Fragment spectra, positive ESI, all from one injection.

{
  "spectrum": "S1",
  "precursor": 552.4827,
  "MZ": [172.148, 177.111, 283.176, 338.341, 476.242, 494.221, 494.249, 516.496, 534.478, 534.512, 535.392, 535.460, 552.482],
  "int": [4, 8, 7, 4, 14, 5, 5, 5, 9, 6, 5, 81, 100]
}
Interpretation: Best ion formula, uncertain: C30H66NO7+. tR 4.5 min.

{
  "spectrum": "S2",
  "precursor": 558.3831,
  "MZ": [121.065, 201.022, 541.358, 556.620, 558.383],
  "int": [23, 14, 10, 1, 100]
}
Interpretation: Best ion formula, uncertain: C30H56NO6S+. (p = 0.73). tR 4.5 min.
Peak assignments: 558.383 precursor | 541.358 C30H53O6S+ (NH3 lost) | 201.022 C8H9O4S+ | 121.065 C8H9O+

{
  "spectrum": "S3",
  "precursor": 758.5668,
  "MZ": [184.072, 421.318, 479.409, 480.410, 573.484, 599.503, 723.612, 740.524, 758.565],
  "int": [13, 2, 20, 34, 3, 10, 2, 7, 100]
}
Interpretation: Best ion formula, uncertain: C42H81NO8P+. (p = 0.58). tR 4.5 min.
Peak assignments: 758.565 precursor | 599.503 C39H67O4+ (C3H14NO4P lost) | 573.484 C37H65O4+ (C5H16NO4P lost) | 479.409 C30H55O4+ | 184.072 C5H15NO4P+

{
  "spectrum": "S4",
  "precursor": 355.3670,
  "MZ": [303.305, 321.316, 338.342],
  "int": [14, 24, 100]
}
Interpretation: Best ion formula, uncertain: C22H47N2O+. (p = 0.81). tR 4.6 min.
Peak assignments: 338.342 C22H44NO+ (NH3 lost)

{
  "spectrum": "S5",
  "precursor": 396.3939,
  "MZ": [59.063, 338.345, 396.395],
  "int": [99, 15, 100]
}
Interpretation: Best ion formula, uncertain: C24H50N3O+. This ion alone may not settle the call. Some main peaks are unassigned, so the spectrum may be mixed. tR 4.6 min.

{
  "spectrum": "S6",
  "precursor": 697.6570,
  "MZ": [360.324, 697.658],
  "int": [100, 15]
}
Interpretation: Best ion formula, uncertain: C44H86N2NaO2+. A better scan would help confirm this. (p = 0.74). tR 4.6 min.

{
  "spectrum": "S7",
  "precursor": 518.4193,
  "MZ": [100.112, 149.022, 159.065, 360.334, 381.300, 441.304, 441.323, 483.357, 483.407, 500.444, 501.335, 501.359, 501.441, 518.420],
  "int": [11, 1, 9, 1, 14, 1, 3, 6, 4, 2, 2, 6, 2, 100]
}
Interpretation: Ranked ion formulas (unconfirmed): C32H56NO4+ 0.61. Top candidate: [M+H]+ of C32H55NO4. If C32H56NO4+: peaks explained: 381.300 C23H41O4+, 159.065 C7H11O4+, 100.112 C6H14N+. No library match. tR 4.7 min.

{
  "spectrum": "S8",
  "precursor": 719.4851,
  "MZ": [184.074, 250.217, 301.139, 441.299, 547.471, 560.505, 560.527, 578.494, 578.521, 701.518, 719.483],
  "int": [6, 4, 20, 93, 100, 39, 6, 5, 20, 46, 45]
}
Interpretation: C38H72O10P+; most likely C38H71O10P as [M+H]+. No structure assigned. Likely class: Glycerophospholipids. (p = 0.78). tR 4.8 min.
Peak assignments: 719.483 precursor | 547.471 C35H63O4+ (C3H9O6P lost) | 441.299 C21H46O7P+ | 301.139 C11H26O7P+

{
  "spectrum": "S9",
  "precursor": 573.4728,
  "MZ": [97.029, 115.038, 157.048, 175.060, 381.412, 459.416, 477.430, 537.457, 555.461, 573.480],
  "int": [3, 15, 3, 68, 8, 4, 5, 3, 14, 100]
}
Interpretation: Mass differences fit H2O to 555.461. Fragments with one fitting formula: 115.038 C5H7O3+. No confident formula. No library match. tR 4.8 min.

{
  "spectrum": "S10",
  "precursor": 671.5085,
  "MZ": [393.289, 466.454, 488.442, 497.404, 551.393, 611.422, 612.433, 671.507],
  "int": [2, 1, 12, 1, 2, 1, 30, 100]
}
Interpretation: Probably SM 30:0;O2, C35H73N2O6P, as [M+Na]+. (p = 0.84). tR 4.8 min.
Peak assignments: 671.507 precursor | 612.433 C32H64NNaO6P+ (C3H9N lost) | 488.442 C30H59NNaO2+ (C5H14NO4P lost)

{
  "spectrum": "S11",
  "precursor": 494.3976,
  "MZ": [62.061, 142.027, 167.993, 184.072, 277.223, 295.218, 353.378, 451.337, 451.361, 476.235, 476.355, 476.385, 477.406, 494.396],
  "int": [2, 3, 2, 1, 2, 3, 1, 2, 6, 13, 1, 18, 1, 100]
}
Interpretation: Mass differences fit H2O to 476.385. Fragments with one fitting formula: 62.061 C2H8NO+. No confident formula. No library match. tR 4.9 min.

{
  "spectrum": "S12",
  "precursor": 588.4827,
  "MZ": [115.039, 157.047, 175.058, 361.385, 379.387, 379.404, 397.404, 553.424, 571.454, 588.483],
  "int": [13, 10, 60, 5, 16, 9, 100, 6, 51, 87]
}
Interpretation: Mass differences fit NH3 to 571.454. Fragments with one fitting formula: 115.039 C5H7O3+. No confident formula. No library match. tR 4.9 min.

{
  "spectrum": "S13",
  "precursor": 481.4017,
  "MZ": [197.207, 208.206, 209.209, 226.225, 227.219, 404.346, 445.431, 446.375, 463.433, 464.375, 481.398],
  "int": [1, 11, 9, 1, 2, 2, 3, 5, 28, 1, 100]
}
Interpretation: Best ion formula, uncertain: C28H58KO3+. This ion alone may not settle the call. tR 4.9 min.

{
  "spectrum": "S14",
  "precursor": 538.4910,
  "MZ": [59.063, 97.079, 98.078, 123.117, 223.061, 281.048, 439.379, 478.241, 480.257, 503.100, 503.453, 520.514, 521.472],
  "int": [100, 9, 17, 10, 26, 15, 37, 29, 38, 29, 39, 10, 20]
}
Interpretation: Mass differences fit H2O + NH3 to 503.453. Fragments with one fitting formula: 123.117 C9H15+. No confident formula. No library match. tR 5.0 min.

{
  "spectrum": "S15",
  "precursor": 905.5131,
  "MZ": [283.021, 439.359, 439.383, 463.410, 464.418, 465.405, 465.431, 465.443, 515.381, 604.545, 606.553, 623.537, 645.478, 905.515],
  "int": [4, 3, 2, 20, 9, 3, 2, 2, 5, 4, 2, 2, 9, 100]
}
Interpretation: Probably PI 38:6, C47H79O13P, as [M+Na]+. (p = 0.73). tR 5.0 min.
Peak assignments: 905.515 precursor | 604.545 C39H72O4+• | 515.381 C27H57NaO5P+ | 465.431 C30H57O3+ | 463.410 C28H56NaO3+

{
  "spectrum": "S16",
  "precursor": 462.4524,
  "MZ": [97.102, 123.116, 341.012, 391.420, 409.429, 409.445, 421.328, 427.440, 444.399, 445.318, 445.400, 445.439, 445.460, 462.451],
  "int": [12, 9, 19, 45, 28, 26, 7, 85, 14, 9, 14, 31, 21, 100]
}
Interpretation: Fragments with one fitting formula: 97.102 C7H13+. No confident formula. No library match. tR 5.0 min.

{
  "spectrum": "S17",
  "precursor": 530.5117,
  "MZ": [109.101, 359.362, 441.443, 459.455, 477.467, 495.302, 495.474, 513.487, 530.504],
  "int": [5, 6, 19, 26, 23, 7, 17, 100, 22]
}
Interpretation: Mass differences fit NH3 to 513.487, H2O + NH3 to 495.474. Ranked ion formulas (unconfirmed): C32H68NO4+ 0.71. Top candidate: [M+NH4]+ of C32H64O4. If C32H68NO4+: peaks explained: 513.487 C32H65O4+, 495.474 C32H63O3+, 477.467 C32H61O2+, 459.455 C32H59O+, 441.443 C32H57+, 109.101 C8H13+. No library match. tR 5.1 min.

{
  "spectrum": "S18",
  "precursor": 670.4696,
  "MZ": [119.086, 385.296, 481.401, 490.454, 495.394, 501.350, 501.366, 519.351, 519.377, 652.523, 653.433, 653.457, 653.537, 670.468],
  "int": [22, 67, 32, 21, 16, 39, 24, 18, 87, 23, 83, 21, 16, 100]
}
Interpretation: Fragments with one fitting formula: 119.086 C9H11+. No confident formula. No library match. tR 5.1 min.

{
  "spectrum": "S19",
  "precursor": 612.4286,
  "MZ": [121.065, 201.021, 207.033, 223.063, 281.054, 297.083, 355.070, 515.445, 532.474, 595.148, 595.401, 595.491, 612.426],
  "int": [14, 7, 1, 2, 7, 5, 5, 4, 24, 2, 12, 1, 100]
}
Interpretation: Mass differences fit NH3 to 595.401. Fragments with one fitting formula: 121.065 C8H9O+. No confident formula. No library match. tR 5.2 min.

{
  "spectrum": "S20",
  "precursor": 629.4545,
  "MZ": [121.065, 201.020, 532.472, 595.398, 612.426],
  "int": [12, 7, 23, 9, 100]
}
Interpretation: Mass differences fit NH3 to 612.426. Fragments with one fitting formula: 121.065 C8H9O+. No confident formula. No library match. tR 5.2 min.

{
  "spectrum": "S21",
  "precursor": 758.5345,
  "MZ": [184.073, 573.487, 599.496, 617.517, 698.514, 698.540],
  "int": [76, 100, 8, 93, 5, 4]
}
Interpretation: Best ion formula, uncertain: C41H77NO9P+. (p = 0.65). tR 5.3 min.
Peak assignments: 698.514 C39H73NO7P+ (C2H4O2 lost) | 617.517 C39H69O5+ (C2H8NO4P lost) | 573.487 C37H65O4+ (C4H12NO5P lost) | 184.073 C5H15NO4P+

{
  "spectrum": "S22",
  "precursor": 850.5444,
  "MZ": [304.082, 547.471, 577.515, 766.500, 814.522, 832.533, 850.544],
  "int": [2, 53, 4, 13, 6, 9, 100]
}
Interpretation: Mass differences fit H2O to 832.533, 2 H2O to 814.522. No confident formula. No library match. tR 5.3 min.

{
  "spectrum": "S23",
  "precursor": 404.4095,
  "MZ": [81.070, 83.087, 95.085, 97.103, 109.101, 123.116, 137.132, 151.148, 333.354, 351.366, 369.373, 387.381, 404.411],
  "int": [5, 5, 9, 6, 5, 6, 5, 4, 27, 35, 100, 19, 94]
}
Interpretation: C24H54NO3+; most likely C24H50O3 as [M+NH4]+. No structure assigned. Likely class: Fatty Acyls. (p = 0.87). tR 5.3 min.
Peak assignments: 404.411 precursor | 387.381 C24H51O3+ (NH3 lost) | 369.373 C24H49O2+ (H2O + NH3 lost) | 151.148 C11H19+ | 137.132 C10H17+ | 109.101 C8H13+ | 95.085 C7H11+ | 81.070 C6H9+
Possible structures for C24H50O3 [M+NH4]+ (probability): CCCCCCCCCCCCCCCCCCCCCC(O)C(O)CO (in silico), p=0.05 | OCCCCCCCCCCCCCCCCCCCCCCC(O)CO (in silico), p=0.03 | 18,20-dimethyldocosane-1,19,21-triol, CC(O)C(C)C(O)C(C)CCCCCCCCCCCCCCCCCO, p=0.03 | other, p=0.89

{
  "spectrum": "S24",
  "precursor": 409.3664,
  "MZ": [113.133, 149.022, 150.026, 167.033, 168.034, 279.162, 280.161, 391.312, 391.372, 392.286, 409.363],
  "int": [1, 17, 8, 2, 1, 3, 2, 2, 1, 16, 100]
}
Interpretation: Best ion formula, uncertain: C24H50NaO3+. This ion alone may not settle the call. tR 5.3 min.

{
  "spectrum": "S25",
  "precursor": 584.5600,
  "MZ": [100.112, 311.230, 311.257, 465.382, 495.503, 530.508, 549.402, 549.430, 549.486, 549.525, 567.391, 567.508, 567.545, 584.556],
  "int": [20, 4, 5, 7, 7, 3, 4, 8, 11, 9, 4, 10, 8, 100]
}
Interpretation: Best ion formula, uncertain: C36H74NO4+. tR 5.3 min.

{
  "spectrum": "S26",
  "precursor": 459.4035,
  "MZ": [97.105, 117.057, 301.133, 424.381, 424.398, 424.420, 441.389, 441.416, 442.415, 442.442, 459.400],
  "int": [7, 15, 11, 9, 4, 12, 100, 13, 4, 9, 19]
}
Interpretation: Best ion formula, uncertain: C27H55O5+. tR 5.4 min.

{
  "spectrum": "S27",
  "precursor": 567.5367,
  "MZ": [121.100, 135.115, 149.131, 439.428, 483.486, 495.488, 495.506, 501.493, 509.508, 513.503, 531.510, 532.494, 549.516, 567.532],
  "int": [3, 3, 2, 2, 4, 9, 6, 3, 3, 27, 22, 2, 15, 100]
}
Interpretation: Mass differences fit 3 H2O to 513.503. No confident formula. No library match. tR 5.4 min.

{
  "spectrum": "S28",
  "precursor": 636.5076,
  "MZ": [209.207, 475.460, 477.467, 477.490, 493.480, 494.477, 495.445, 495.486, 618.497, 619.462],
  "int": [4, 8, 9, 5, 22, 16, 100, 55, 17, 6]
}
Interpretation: Mass differences fit H2O to 618.497, C2H8NO4P to 495.486. No confident formula. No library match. tR 5.4 min.

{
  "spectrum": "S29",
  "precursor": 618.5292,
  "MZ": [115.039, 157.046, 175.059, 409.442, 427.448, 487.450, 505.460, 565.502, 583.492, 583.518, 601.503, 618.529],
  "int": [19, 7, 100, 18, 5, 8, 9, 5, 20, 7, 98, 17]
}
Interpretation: Mass differences fit NH3 to 601.503, H2O + NH3 to 583.492. Fragments with one fitting formula: 115.039 C5H7O3+. No confident formula. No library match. tR 5.5 min.

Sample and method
Sample origin: Aedes albopictus
Time: 11 days post-oviposition
Material: eggs
Treatment: short day photoperiod (8h light:16h dark), diapause
Method: QTOF positive mode
Data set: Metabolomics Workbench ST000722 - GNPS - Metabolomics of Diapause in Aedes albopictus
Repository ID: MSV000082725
